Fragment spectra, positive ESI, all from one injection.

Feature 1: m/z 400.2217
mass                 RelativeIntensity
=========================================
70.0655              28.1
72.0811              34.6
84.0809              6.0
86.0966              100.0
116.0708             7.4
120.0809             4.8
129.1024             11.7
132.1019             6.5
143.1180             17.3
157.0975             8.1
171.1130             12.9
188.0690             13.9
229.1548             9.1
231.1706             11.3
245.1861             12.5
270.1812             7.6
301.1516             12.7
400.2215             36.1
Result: [M+Na]+ of C20H31N3O4; a weak lead is Val-Ile-Phe, CCC(C)C(NC(=O)C(N)C(C)C)C(=O)NC(Cc1ccccc1)C(=O)O or something close to it. Likely class: Polypeptides. This ion alone may not settle the call. Confidence 0.51. tR 155 s.
Annotated peaks: m/z 70.0655 C4H8N+ | m/z 72.0811 C4H10N+ | m/z 84.0809 C5H10N+ | m/z 86.0966 C5H12N+ | m/z 116.0708 C5H10NO2+ | m/z 129.1024 C6H13N2O+ | m/z 132.1019 C6H14NO2+ | m/z 143.1180 C7H15N2O+ | m/z 157.0975 C7H13N2O2+ | m/z 171.1130 C8H15N2O2+ | m/z 188.0690 C9H11NNaO2+ | m/z 229.1548 C11H21N2O3+ | m/z 231.1706 C11H23N2O3+ | m/z 245.1861 C12H25N2O3+ | m/z 270.1812 C13H24N3O3+ | m/z 301.1516 C15H22N2NaO3+ | m/z 400.2215 C20H31N3NaO4+ (precursor)

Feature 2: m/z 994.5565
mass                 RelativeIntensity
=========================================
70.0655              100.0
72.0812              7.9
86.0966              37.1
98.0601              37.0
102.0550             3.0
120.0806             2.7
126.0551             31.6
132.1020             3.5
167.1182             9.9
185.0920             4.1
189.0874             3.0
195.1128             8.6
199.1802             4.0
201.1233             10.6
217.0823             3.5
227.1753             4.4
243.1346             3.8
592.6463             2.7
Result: By mass alone: 86.0966 C5H12N+, 72.0812 C4H10N+, 70.0655 C4H8N+. Commonly read as 86.0966 (leucine or isoleucine immonium), 70.0655 (proline immonium), though other structures fit. Formula: undetermined. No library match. tR 161 s.

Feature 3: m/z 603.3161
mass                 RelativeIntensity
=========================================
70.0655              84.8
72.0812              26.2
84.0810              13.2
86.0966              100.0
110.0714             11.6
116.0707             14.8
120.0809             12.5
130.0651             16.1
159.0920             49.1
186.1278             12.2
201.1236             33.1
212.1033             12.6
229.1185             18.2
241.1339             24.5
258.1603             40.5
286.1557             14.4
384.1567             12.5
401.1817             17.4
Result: Ion formula probably C29H43N6O8+. A better scan would help confirm this. Confidence 0.69. tR 158 s.
Annotated peaks: m/z 70.0655 C4H8N+ | m/z 72.0812 C4H10N+ | m/z 84.0810 C5H10N+ | m/z 86.0966 C5H12N+ | m/z 110.0714 C5H8N3+ | m/z 116.0707 C5H10NO2+ | m/z 130.0651 C9H8N+ | m/z 159.0920 C10H11N2+ | m/z 186.1278 C13H16N+ | m/z 201.1236 C9H17N2O3+ | m/z 212.1033 C9H14N3O3+ | m/z 241.1339 C15H17N2O+ | m/z 258.1603 C15H20N3O+ | m/z 286.1557 C16H20N3O2+ | m/z 384.1567 C20H22N3O5+ | m/z 401.1817 C20H25N4O5+

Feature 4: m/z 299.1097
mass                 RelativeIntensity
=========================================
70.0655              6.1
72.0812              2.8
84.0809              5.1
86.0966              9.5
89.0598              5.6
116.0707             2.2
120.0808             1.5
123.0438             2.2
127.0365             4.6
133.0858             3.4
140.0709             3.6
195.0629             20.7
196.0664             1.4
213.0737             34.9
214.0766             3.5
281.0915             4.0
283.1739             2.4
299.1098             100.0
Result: By mass alone: 116.0707 C5H10NO2+, 89.0598 C4H9O2+, 86.0966 C5H12N+, 84.0809 C5H10N+, 72.0812 C4H10N+, 70.0655 C4H8N+. Commonly read as 89.0598 (polyethylene glycol unit), 86.0966 (leucine or isoleucine immonium), 70.0655 (proline immonium), though other structures fit. Formula: undetermined. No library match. tR 159 s.

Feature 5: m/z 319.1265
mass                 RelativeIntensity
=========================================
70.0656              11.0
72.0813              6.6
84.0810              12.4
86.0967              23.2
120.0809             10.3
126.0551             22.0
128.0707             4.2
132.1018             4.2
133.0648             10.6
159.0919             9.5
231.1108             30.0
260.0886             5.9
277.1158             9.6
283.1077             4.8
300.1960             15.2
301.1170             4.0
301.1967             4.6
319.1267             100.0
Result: C14H20N2NaO5+; most likely C14H20N2O5 as [M+Na]+. No structure assigned. Confidence 0.89. tR 164 s.
Annotated peaks: m/z 70.0656 C4H8N+ | m/z 72.0813 C4H10N+ | m/z 84.0810 C5H10N+ | m/z 86.0967 C5H12N+ | m/z 126.0551 C6H8NO2+ | m/z 128.0707 C6H10NO2+ | m/z 132.1018 C6H14NO2+ | m/z 133.0648 C9H9O+ | m/z 159.0919 C10H11N2+ | m/z 231.1108 C11H16N2NaO2+ | m/z 260.0886 C12H15NNaO4+ | m/z 277.1158 C12H18N2NaO4+ | m/z 301.1170 C14H18N2NaO4+ | m/z 319.1267 C14H20N2NaO5+ (precursor)

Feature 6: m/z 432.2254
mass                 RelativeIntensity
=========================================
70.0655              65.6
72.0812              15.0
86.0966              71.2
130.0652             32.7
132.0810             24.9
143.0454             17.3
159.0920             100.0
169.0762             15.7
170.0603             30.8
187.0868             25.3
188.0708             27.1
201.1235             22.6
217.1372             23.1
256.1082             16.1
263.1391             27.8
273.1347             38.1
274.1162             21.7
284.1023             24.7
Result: [M+H]+ of C21H29N5O5; a weak lead is CCC(C)C(NC(=O)C(CC(N)=O)NC(=O)C(N)Cc1c[nH]c2ccccc12)C(=O)O or something close to it. Confidence 0.51. tR 159 s.
Annotated peaks: m/z 70.0655 C4H8N+ | m/z 72.0812 C4H10N+ | m/z 86.0966 C5H12N+ | m/z 130.0652 C9H8N+ | m/z 132.0810 C9H10N+ | m/z 143.0454 C5H7N2O3+ | m/z 159.0920 C10H11N2+ | m/z 169.0762 C11H9N2+ | m/z 170.0603 C11H8NO+ | m/z 187.0868 C11H11N2O+ | m/z 188.0708 C11H10NO2+ | m/z 201.1235 C9H17N2O3+ | m/z 256.1082 C14H14N3O2+ | m/z 263.1391 C14H19N2O3+ | m/z 273.1347 C14H17N4O2+ | m/z 274.1162 C9H16N5O5+ | m/z 284.1023 C15H14N3O3+

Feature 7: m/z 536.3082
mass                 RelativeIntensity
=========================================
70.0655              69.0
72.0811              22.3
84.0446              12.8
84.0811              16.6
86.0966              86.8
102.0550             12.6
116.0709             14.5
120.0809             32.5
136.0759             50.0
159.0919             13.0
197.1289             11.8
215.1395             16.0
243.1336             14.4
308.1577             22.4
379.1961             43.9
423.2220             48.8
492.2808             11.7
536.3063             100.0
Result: Ion formula probably C26H42N5O7+. A better scan would help confirm this. Confidence 0.75. tR 156 s.
Annotated peaks: m/z 70.0655 C4H8N+ | m/z 72.0811 C4H10N+ | m/z 84.0446 C4H6NO+ | m/z 84.0811 C5H10N+ | m/z 86.0966 C5H12N+ | m/z 102.0550 C4H8NO2+ | m/z 116.0709 C5H10NO2+ | m/z 136.0759 C8H10NO+ | m/z 159.0919 C10H11N2+ | m/z 197.1289 C10H17N2O2+ | m/z 215.1395 C10H19N2O3+ | m/z 243.1336 C11H19N2O4+ | m/z 308.1577 C10H22N5O6+ | m/z 379.1961 C18H27N4O5+ | m/z 423.2220 C20H31N4O6+ | m/z 492.2808 C24H38N5O6+ | m/z 536.3063 C26H42N5O7+ (precursor)

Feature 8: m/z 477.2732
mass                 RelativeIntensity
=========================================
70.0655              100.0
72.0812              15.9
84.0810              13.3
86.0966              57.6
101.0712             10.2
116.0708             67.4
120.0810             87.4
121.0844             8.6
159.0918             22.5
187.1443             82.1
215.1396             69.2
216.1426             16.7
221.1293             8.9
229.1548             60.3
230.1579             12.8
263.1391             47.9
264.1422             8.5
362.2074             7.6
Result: By mass alone: 159.0918 C10H11N2+, 116.0708 C5H10NO2+, 101.0712 C4H9N2O+, 86.0966 C5H12N+, 84.0810 C5H10N+, 72.0812 C4H10N+, 70.0655 C4H8N+. Commonly read as 159.0918 (tryptophan immonium), 86.0966 (leucine or isoleucine immonium), 70.0655 (proline immonium), though other structures fit. Formula: undetermined. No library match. tR 161 s.

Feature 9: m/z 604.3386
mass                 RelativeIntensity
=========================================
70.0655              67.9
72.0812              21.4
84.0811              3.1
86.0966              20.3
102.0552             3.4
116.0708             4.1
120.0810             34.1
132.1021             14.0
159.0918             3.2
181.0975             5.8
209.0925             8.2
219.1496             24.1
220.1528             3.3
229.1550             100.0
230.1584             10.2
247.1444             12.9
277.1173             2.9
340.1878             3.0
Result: C30H46N5O8+; most likely C30H45N5O8 as [M+H]+. No structure assigned. Likely class: Polypeptides. Confidence 0.90. tR 163 s.
Annotated peaks: m/z 70.0655 C4H8N+ | m/z 72.0812 C4H10N+ | m/z 86.0966 C5H12N+ | m/z 116.0708 C5H10NO2+ | m/z 132.1021 C6H14NO2+ | m/z 181.0975 C9H13N2O2+ | m/z 209.0925 C10H13N2O3+ | m/z 219.1496 C13H19N2O+ | m/z 229.1550 C11H21N2O3+ | m/z 247.1444 C14H19N2O2+

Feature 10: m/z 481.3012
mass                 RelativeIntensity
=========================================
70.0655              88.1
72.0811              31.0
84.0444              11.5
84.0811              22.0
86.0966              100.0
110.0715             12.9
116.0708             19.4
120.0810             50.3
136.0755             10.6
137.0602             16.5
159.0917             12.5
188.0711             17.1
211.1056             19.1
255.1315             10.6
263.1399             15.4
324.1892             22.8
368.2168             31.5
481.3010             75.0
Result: C22H42N4NaO6+; most likely C22H42N4O6 as [M+Na]+. No structure assigned. This ion alone may not settle the call. Confidence 0.86. tR 163 s.
Annotated peaks: m/z 70.0655 C4H8N+ | m/z 72.0811 C4H10N+ | m/z 84.0444 C4H6NO+ | m/z 84.0811 C5H10N+ | m/z 86.0966 C5H12N+ | m/z 110.0715 C5H8N3+ | m/z 116.0708 C5H10NO2+ | m/z 136.0755 C8H10NO+ | m/z 137.0602 C8H9O2+ | m/z 159.0917 C10H11N2+ | m/z 188.0711 C11H10NO2+ | m/z 211.1056 C8H16N2NaO3+ | m/z 324.1892 C14H27N3NaO4+ | m/z 481.3010 C22H42N4NaO6+ (precursor)

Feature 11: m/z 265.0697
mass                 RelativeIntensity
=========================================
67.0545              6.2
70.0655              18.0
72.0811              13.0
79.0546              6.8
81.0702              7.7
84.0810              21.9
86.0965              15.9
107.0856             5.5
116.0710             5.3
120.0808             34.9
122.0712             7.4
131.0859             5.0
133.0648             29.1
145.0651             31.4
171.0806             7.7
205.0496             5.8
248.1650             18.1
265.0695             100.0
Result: Ion formula C12H10N4NaO2+; adduct and structure open. This ion alone may not settle the call. tR 165 s.

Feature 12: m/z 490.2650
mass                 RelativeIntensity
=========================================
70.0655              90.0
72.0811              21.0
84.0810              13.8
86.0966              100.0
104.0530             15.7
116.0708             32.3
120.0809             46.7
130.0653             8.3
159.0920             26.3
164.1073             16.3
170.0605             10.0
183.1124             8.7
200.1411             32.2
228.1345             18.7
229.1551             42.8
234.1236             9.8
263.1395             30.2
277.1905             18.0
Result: C24H36N5O6+; most likely C24H35N5O6 as [M+H]+. No structure assigned. A better scan would help confirm this. Confidence 0.85. tR 159 s.
Ranked candidates for C24H35N5O6 [M+H]+: CCC(C)C(NC(=O)C(N)CC(N)=O)C(=O)N1CCCC1C(=O)NC(Cc1ccccc1)C(=O)O (in silico) (0.14) | other (0.86)
Annotated peaks: m/z 70.0655 C4H8N+ | m/z 72.0811 C4H10N+ | m/z 84.0810 C5H10N+ | m/z 86.0966 C5H12N+ | m/z 116.0708 C5H10NO2+ | m/z 130.0653 C9H8N+ | m/z 159.0920 C10H11N2+ | m/z 164.1073 C10H14NO+ | m/z 170.0605 C11H8NO+ | m/z 183.1124 C9H15N2O2+ | m/z 228.1345 C10H18N3O3+ | m/z 229.1551 C11H21N2O3+ | m/z 234.1236 C12H16N3O2+ | m/z 263.1395 C14H19N2O3+ | m/z 277.1905 C16H25N2O2+

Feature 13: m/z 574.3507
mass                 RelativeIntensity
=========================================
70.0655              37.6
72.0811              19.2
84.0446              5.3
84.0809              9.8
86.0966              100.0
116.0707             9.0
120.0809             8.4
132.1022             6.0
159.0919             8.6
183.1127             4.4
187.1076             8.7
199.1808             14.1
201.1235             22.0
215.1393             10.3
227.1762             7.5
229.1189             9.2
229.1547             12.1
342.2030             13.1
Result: By mass alone: 159.0919 C10H11N2+, 116.0707 C5H10NO2+, 86.0966 C5H12N+, 84.0809 C5H10N+, 84.0446 C4H6NO+, 72.0811 C4H10N+, 70.0655 C4H8N+. Commonly read as 86.0966 (leucine or isoleucine immonium), 70.0655 (proline immonium), though other structures fit. Formula: undetermined. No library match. tR 156 s.

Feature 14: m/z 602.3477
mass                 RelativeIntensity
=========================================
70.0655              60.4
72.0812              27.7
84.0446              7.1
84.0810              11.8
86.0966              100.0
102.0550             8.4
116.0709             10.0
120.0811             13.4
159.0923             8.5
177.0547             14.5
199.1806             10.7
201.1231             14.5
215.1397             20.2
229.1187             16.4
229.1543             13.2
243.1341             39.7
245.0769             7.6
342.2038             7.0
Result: By mass alone: 116.0709 C5H10NO2+, 102.0550 C4H8NO2+, 86.0966 C5H12N+, 84.0810 C5H10N+, 84.0446 C4H6NO+, 72.0812 C4H10N+, 70.0655 C4H8N+. Commonly read as 86.0966 (leucine or isoleucine immonium), 70.0655 (proline immonium), though other structures fit. Formula: undetermined. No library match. tR 160 s.

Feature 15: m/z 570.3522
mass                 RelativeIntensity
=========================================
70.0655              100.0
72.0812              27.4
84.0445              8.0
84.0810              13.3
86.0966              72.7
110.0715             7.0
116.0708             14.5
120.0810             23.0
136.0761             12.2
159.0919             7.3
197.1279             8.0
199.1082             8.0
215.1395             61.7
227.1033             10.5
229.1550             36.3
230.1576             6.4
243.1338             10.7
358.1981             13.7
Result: Ion formula probably C27H48N5O8+. A better scan would help confirm this. Confidence 0.70. tR 162 s.
Annotated peaks: m/z 70.0655 C4H8N+ | m/z 72.0812 C4H10N+ | m/z 84.0445 C4H6NO+ | m/z 84.0810 C5H10N+ | m/z 86.0966 C5H12N+ | m/z 110.0715 C5H8N3+ | m/z 116.0708 C5H10NO2+ | m/z 136.0761 C8H10NO+ | m/z 159.0919 C10H11N2+ | m/z 197.1279 C10H17N2O2+ | m/z 199.1082 C9H15N2O3+ | m/z 215.1395 C10H19N2O3+ | m/z 227.1033 C10H15N2O4+ | m/z 229.1550 C11H21N2O3+ | m/z 243.1338 C11H19N2O4+ | m/z 358.1981 C16H28N3O6+

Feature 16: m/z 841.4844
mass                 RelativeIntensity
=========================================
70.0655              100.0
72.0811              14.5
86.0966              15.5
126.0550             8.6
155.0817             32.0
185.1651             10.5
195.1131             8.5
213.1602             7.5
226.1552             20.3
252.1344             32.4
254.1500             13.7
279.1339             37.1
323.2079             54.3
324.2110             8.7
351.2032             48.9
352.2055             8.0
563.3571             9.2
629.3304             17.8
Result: C42H65N8O10+; most likely C42H64N8O10 as [M+H]+. No structure assigned. Confidence 0.80. tR 157 s.
Annotated peaks: m/z 70.0655 C4H8N+ | m/z 72.0811 C4H10N+ | m/z 86.0966 C5H12N+ | m/z 126.0550 C6H8NO2+ | m/z 155.0817 C7H11N2O2+ | m/z 185.1651 C10H21N2O+ | m/z 195.1131 C10H15N2O2+ | m/z 213.1602 C11H21N2O2+ | m/z 226.1552 C11H20N3O2+ | m/z 252.1344 C12H18N3O3+ | m/z 254.1500 C12H20N3O3+

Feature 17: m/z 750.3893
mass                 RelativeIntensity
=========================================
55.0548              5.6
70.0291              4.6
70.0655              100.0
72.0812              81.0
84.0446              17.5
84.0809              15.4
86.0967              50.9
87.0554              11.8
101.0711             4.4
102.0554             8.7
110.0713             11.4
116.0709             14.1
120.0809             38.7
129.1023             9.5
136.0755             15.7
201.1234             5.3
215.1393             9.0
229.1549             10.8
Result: By mass alone: 116.0709 C5H10NO2+, 102.0554 C4H8NO2+, 87.0554 C3H7N2O+, 86.0967 C5H12N+, 84.0809 C5H10N+, 84.0446 C4H6NO+, 72.0812 C4H10N+, 70.0655 C4H8N+, 55.0548 C4H7+. Commonly read as 86.0967 (leucine or isoleucine immonium), 84.0809 (lysine or pipecolate immonium), 84.0446 (glutamate or glutamine fragment), though other structures fit. Formula: undetermined. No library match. tR 162 s.

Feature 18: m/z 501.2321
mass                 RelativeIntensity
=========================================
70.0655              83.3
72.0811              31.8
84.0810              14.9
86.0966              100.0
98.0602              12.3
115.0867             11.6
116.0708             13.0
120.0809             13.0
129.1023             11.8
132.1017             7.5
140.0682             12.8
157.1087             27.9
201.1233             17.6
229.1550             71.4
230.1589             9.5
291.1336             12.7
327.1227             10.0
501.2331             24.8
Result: By mass alone: 116.0708 C5H10NO2+, 115.0867 C5H11N2O+, 86.0966 C5H12N+, 84.0810 C5H10N+, 72.0811 C4H10N+, 70.0655 C4H8N+. Commonly read as 86.0966 (leucine or isoleucine immonium), 70.0655 (proline immonium), though other structures fit. Formula: undetermined. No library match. tR 158 s.

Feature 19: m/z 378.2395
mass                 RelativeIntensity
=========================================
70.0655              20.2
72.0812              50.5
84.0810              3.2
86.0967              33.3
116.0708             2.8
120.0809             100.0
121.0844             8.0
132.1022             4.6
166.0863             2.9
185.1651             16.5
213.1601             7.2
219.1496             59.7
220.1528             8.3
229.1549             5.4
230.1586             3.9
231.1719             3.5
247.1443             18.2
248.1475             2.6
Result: [M+H]+ of C20H31N3O4; a weak lead is Phe-Leu-Val, CC(C)CC(NC(=O)C(N)Cc1ccccc1)C(=O)NC(C(=O)O)C(C)C or something close to it. Confidence 0.53. tR 161 s.
Annotated peaks: m/z 70.0655 C4H8N+ | m/z 72.0812 C4H10N+ | m/z 86.0967 C5H12N+ | m/z 132.1022 C6H14NO2+ | m/z 185.1651 C10H21N2O+ | m/z 213.1601 C11H21N2O2+ | m/z 219.1496 C13H19N2O+ | m/z 229.1549 C11H21N2O3+ | m/z 247.1443 C14H19N2O2+

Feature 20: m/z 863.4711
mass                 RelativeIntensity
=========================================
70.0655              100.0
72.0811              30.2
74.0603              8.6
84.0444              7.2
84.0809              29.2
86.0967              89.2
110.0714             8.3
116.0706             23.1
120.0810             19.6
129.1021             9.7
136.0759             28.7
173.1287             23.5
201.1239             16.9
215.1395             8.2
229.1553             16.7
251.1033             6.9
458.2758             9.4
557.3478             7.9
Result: By mass alone: 116.0706 C5H10NO2+, 86.0967 C5H12N+, 84.0809 C5H10N+, 84.0444 C4H6NO+, 74.0603 C3H8NO+, 72.0811 C4H10N+, 70.0655 C4H8N+. Commonly read as 86.0967 (leucine or isoleucine immonium), 84.0809 (lysine or pipecolate immonium), 70.0655 (proline immonium), though other structures fit. Formula: undetermined. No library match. tR 157 s.

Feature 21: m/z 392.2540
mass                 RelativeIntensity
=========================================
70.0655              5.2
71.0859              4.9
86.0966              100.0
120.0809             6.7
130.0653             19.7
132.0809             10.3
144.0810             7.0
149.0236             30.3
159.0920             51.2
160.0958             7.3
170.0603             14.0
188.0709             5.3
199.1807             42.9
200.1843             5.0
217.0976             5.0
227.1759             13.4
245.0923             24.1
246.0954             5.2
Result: [M+H]+ of C21H33N3O4; a weak lead is Leu-Leu-Phe, CC(C)CC(N)C(=O)NC(CC(C)C)C(=O)NC(Cc1ccccc1)C(=O)O or something close to it. Confidence 0.52. tR 165 s.
Ranked candidates for C21H33N3O4 [M+H]+: Leu-Leu-Phe, CC(C)CC(N)C(=O)NC(CC(C)C)C(=O)NC(Cc1ccccc1)C(=O)O (0.10) | Leu-Ile-Phe, CCC(C)C(NC(=O)C(N)CC(C)C)C(=O)NC(Cc1ccccc1)C(=O)O (0.04) | other (0.86)
Annotated peaks: m/z 70.0655 C4H8N+ | m/z 71.0859 C5H11+ | m/z 86.0966 C5H12N+ | m/z 130.0653 C9H8N+ | m/z 132.0809 C9H10N+ | m/z 144.0810 C10H10N+ | m/z 149.0236 C8H5O3+ | m/z 159.0920 C10H11N2+ | m/z 170.0603 C11H8NO+ | m/z 188.0709 C11H10NO2+ | m/z 199.1807 C11H23N2O+ | m/z 217.0976 C12H13N2O2+ | m/z 227.1759 C12H23N2O2+

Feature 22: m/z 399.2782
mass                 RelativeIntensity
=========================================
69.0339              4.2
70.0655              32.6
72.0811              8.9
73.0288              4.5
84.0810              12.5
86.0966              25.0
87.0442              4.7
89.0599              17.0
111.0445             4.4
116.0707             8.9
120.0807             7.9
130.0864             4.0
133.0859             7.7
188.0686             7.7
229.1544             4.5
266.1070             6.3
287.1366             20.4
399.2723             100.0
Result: By mass alone: 116.0707 C5H10NO2+, 111.0445 C6H7O2+, 89.0599 C4H9O2+, 87.0442 C4H7O2+, 86.0966 C5H12N+, 84.0810 C5H10N+, 73.0288 C3H5O2+, 72.0811 C4H10N+, 70.0655 C4H8N+, 69.0339 C4H5O+. Commonly read as 89.0599 (polyethylene glycol unit), 86.0966 (leucine or isoleucine immonium), 84.0810 (lysine or pipecolate immonium), though other structures fit. Formula: undetermined. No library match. tR 162 s.

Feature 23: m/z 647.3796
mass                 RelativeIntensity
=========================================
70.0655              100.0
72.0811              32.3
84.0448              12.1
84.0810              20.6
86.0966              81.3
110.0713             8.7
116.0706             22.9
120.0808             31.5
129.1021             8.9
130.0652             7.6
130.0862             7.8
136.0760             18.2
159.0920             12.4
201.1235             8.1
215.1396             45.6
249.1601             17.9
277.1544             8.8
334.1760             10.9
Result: By mass alone: 159.0920 C10H11N2+, 130.0652 C9H8N+, 116.0706 C5H10NO2+, 86.0966 C5H12N+, 84.0810 C5H10N+, 84.0448 C4H6NO+, 72.0811 C4H10N+, 70.0655 C4H8N+. Commonly read as 86.0966 (leucine or isoleucine immonium), 84.0810 (lysine or pipecolate immonium), 70.0655 (proline immonium), though other structures fit. Formula: undetermined. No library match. tR 164 s.

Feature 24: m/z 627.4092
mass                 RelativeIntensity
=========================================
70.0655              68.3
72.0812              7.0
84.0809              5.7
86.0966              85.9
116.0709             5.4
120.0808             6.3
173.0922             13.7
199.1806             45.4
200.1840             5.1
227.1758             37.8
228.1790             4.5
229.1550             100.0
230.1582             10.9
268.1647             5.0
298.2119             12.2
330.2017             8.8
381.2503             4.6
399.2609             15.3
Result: Ion formula probably C30H55N6O8+. Confidence 0.56. tR 158 s.
Annotated peaks: m/z 70.0655 C4H8N+ | m/z 72.0812 C4H10N+ | m/z 84.0809 C5H10N+ | m/z 86.0966 C5H12N+ | m/z 116.0709 C5H10NO2+ | m/z 173.0922 C7H13N2O3+ | m/z 199.1806 C11H23N2O+ | m/z 227.1758 C12H23N2O2+ | m/z 229.1550 C11H21N2O3+ | m/z 298.2119 C15H28N3O3+ | m/z 330.2017 C15H28N3O5+ | m/z 399.2609 C19H35N4O5+

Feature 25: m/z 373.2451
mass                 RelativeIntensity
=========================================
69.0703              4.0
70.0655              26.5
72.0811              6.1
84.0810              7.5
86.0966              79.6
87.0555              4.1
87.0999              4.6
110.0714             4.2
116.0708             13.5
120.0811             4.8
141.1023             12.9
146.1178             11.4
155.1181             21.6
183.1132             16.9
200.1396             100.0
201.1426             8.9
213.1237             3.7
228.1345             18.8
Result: Ion formula probably C17H33N4O5+. Confidence 0.58. tR 160 s.
Annotated peaks: m/z 69.0703 C5H9+ | m/z 70.0655 C4H8N+ | m/z 72.0811 C4H10N+ | m/z 84.0810 C5H10N+ | m/z 86.0966 C5H12N+ | m/z 87.0555 C3H7N2O+ | m/z 110.0714 C5H8N3+ | m/z 116.0708 C5H10NO2+ | m/z 141.1023 C7H13N2O+ | m/z 146.1178 C7H16NO2+ | m/z 155.1181 C8H15N2O+ | m/z 183.1132 C9H15N2O2+ | m/z 200.1396 C9H18N3O2+ | m/z 228.1345 C10H18N3O3+

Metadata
Source: Mus musculus
Acquired on: Q Exactive
Preparation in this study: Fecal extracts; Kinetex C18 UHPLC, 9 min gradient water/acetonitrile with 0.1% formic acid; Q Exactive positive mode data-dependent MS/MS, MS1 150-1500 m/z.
Strain: C57BL/6N
Material: feces
Method: C18 UHPLC, Q Exactive, positive mode
Title: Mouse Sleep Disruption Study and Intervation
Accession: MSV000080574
